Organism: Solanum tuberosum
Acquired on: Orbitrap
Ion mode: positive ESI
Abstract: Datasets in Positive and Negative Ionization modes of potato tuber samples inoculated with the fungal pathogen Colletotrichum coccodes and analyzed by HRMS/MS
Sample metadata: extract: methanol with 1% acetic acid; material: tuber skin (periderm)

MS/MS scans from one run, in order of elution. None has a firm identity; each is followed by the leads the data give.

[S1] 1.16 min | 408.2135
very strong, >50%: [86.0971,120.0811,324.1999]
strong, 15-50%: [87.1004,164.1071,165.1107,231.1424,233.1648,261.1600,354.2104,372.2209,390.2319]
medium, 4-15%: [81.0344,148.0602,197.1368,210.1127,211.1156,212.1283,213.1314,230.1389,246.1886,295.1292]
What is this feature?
Tentatively Leu-Phe-Glu, CC(C)CC(N)C(=O)NC(Cc1ccccc1)C(=O)NC(CCC(=O)O)C(=O)O or a related isomer (C20H29N3O6, [M+H]+). Confidence 0.50.

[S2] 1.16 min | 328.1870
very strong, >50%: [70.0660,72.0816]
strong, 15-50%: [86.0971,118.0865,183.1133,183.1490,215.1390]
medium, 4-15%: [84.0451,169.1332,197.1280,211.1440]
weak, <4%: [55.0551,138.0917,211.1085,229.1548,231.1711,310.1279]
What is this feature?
Ion C15H26N3O5+, likely [M+H]+ of C15H25N3O5; structure open. Confidence 0.90.
Possible structures (probability): CC(C)C(NC(=O)C(NC(=O)C1CCC(=O)N1)C(C)C)C(=O)O as [M+H]+ (in silico) 0.16 | Glu-Val-Val, CC(C)C(NC(=O)C(NC(=O)C(N)CCC(=O)O)C(C)C)C(=O)O as [M+H-H2O]+ 0.10 | something else 0.74

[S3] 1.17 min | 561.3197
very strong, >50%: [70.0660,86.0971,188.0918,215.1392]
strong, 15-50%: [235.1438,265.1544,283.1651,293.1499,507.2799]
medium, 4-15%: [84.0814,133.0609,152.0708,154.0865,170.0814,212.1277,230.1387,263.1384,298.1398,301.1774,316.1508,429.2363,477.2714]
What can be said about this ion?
By mass alone: 170.0814 C8H12NO3+, 152.0708 C8H10NO2+, 86.0971 C5H12N+. Formula: undetermined. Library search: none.

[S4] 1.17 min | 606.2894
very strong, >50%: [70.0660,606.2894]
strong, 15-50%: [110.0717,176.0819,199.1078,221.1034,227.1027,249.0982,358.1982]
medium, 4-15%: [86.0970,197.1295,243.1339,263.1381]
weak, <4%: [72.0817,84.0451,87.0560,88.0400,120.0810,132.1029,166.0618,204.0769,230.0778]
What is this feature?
By mass alone: 110.0717 C5H8N3+, 86.0970 C5H12N+. Formula: undetermined. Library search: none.

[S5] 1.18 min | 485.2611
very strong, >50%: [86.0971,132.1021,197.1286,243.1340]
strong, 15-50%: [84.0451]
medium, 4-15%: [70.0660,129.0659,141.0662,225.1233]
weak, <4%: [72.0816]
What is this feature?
Best ion formula, uncertain: C22H37N4O8+. Class: Carboxylic acids and derivatives. Confidence 0.90.

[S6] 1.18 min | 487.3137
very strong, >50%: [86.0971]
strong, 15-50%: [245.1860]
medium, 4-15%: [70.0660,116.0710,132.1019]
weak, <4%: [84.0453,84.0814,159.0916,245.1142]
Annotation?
Best ion formula, uncertain: C23H43N4O7+. The call may need more than this one scan. Confidence 0.72.

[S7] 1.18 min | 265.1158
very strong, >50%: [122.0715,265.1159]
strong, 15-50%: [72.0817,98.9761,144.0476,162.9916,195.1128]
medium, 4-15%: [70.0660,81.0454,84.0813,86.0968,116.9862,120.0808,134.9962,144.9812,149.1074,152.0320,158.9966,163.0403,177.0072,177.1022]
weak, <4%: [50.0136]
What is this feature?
Ion formula C11H18N2NaO4+; adduct and structure open. Another ion of the same compound would help confirm this.

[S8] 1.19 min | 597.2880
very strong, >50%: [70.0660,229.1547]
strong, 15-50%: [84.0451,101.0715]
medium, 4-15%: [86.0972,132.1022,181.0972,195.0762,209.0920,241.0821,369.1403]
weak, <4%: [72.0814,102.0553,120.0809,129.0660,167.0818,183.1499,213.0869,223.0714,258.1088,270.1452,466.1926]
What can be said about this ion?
Ion C26H41N6O10+, likely [M+H]+ of C26H40N6O10; structure open. Confidence 0.82.
